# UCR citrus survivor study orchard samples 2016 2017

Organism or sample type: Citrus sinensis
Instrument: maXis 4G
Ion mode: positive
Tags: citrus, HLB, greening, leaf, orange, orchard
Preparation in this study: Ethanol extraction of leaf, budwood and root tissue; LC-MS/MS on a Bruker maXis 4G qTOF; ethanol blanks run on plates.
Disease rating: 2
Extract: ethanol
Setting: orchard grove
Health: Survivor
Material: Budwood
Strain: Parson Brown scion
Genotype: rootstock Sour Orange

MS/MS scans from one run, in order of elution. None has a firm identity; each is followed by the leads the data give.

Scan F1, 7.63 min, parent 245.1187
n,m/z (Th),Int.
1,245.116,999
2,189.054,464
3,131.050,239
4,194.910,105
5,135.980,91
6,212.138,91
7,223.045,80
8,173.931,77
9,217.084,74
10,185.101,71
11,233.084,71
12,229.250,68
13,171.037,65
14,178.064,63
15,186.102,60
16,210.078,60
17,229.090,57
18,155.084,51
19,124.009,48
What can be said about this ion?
[M+H]+ of C15H16O3; a weak lead is Osthole, COc1ccc2ccc(=O)oc2c1CC=C(C)C or something close to it.

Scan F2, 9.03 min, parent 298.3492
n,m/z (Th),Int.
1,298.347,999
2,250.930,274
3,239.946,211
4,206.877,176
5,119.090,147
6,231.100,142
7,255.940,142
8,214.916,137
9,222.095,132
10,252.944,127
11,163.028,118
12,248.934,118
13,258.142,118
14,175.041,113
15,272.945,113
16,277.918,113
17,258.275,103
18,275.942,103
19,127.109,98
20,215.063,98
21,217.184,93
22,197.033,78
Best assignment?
Ion formula probably C20H44N+. This scan alone may not settle the call. Much of the strong signal is not assigned to this ion.

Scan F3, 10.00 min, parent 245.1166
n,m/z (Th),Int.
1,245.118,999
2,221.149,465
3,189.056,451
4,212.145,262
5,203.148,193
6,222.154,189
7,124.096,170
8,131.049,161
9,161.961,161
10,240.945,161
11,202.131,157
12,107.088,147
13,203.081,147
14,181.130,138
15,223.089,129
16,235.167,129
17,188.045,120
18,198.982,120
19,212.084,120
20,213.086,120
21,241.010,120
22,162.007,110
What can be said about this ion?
Composition C15H17O3+; not identified further. This scan alone may not settle the call. Much of the strong signal is not assigned to this ion.

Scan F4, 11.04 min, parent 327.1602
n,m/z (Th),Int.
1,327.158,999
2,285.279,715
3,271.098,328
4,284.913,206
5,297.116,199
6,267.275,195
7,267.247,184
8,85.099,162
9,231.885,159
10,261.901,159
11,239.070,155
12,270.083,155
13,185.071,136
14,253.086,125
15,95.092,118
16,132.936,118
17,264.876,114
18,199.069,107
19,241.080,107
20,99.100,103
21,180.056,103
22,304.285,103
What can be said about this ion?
Ion formula probably C20H23O4+. This scan alone may not settle the call. Much of the strong signal is not assigned to this ion.

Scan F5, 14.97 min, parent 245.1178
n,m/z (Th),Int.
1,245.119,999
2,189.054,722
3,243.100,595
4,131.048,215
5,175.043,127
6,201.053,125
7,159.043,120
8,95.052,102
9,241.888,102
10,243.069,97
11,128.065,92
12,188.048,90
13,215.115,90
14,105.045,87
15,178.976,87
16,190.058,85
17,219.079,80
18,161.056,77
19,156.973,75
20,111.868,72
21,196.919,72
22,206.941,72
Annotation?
C15H17O3+; most likely C15H16O3 as [M+H]+. No structure assigned.

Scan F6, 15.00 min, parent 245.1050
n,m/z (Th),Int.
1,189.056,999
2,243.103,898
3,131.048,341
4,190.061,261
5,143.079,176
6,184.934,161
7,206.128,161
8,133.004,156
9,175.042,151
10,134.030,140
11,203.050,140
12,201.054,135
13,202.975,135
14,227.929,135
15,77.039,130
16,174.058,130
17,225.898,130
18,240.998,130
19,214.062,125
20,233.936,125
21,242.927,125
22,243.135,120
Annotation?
Neutral losses: CH5N to 214.062. Low-mass fragments fit 77.039 C6H5+.

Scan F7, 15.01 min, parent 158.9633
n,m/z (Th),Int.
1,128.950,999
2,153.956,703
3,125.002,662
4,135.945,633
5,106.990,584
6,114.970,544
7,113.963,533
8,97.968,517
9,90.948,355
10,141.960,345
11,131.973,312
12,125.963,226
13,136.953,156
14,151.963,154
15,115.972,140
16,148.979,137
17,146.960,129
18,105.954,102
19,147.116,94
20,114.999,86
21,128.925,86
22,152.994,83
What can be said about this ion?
Reads as inorganic or metal-containing ion.

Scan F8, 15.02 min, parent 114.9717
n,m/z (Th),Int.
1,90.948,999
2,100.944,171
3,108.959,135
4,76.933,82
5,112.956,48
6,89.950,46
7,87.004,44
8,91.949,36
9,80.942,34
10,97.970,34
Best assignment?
Reads as inorganic or metal-containing ion.

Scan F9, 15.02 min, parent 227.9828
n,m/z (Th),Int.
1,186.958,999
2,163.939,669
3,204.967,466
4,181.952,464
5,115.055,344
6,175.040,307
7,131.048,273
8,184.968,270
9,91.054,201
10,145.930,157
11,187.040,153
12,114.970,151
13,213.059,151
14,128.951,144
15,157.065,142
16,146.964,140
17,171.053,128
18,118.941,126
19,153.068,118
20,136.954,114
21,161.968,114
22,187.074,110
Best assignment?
Reads as inorganic or metal-containing ion. This scan alone may not settle the call.
